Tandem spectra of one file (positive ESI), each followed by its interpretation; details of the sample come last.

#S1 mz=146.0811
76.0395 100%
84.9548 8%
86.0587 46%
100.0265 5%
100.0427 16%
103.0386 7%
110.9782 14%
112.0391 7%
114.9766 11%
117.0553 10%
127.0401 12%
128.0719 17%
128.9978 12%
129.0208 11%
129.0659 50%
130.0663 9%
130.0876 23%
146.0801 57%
Likely formula C6H11NO3 ([M+H]+, ion C6H12NO3+). This scan alone may not settle the call. (p = 0.87). tR 0.6 min.
Peak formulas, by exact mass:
146.0801 C6H12NO3+ precursor
128.0719 C6H10NO2+ (loss of H2O)
117.0553 C5H9O3+ (loss of CH3N)
112.0391 C5H6NO2+ (loss of CH6O)
103.0386 C4H7O3+ (loss of C2H5N)
86.0587 C4H8NO+ (loss of C2H4O2)
76.0395 C2H6NO2+ (loss of C4H6O)

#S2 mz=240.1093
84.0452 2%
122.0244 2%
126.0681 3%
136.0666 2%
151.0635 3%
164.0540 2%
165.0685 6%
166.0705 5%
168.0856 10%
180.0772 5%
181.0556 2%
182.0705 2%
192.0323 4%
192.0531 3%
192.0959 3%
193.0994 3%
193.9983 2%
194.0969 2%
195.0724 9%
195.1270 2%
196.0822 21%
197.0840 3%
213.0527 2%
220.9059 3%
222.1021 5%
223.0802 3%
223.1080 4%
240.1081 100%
Tentatively Dihydrobiopterin, CC(O)C(O)C1=Nc2c([nH]c(N)nc2=O)NC1 (C9H13N5O3, [M+H]+). tR 0.6 min.

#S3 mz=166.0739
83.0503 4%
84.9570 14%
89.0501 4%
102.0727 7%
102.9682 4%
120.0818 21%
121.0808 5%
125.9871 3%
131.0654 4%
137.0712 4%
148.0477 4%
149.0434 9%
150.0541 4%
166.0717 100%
Ion formula probably C6H8N5O+. This scan alone may not settle the call. tR 0.7 min.

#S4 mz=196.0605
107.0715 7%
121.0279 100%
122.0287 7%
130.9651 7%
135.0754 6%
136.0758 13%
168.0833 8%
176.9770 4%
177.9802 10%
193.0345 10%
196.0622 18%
Likely formula C9H9NO4 ([M+H]+, ion C9H10NO4+). (p = 0.81). tR 1.4 min.
Peak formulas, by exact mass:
196.0622 C9H10NO4+ precursor
121.0279 C7H5O2+ (loss of C2H5NO2)
Structure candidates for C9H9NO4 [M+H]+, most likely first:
alpha-Hydroxyhippuric acid, O=C(NC(O)C(=O)O)c1ccccc1, p=0.11
salamidacetic acid, NC(=O)c1ccccc1OCC(=O)O, p=0.03
not listed, p=0.86

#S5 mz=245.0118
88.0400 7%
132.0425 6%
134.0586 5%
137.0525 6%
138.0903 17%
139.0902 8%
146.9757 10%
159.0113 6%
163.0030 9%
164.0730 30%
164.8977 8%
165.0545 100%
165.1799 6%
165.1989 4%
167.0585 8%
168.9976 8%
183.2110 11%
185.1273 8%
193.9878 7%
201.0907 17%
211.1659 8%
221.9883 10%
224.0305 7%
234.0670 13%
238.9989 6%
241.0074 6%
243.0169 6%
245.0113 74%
Formula candidates: C9H9O6S+, score 0.16. Mass differences fit SO3 to 165.0545. tR 1.6 min.

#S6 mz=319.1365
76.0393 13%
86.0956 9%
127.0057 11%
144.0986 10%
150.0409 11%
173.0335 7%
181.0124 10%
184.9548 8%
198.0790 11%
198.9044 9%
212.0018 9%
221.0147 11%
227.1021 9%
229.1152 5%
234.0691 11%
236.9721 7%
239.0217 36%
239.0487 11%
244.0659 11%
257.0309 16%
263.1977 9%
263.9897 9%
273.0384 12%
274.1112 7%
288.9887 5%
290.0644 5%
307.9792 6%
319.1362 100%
No confident match or formula. tR 1.6 min.

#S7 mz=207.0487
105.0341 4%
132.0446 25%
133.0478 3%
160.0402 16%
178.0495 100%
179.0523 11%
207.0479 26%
Likely formula C10H7NO4 ([M+H]+, ion C10H8NO4+). The selected precursor is its M+1 isotope peak. (p = 0.88). tR 2.4 min.

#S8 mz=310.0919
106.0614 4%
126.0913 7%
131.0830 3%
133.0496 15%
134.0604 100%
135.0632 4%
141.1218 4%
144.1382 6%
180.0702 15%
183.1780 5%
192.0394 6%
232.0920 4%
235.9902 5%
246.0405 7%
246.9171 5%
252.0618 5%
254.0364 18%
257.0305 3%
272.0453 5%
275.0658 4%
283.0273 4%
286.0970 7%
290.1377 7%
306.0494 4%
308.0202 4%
Likely formula C14H15NO7 ([M+H]+, ion C14H16NO7+). (p = 0.81). tR 2.4 min.
Peak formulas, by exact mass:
246.0405 C12H8NO5+ (loss of C2H8O2)
134.0604 C8H8NO+ (loss of C6H8O6)
133.0496 C5H9O4+ (loss of C9H7NO3)
126.0913 C7H12NO+ (loss of C7H4O6)

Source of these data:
Species: Mus musculus
Mass spectrometer: Bruker impact HD (Q-TOF)
Preparation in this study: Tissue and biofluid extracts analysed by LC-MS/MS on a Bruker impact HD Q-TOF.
Treatment: poly(I:C) (maternal immune stimulation)
Material: urine
Time: embryonic day 17.5
Data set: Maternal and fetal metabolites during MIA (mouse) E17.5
Keywords: Microbiome, pregnancy, fetomaternal
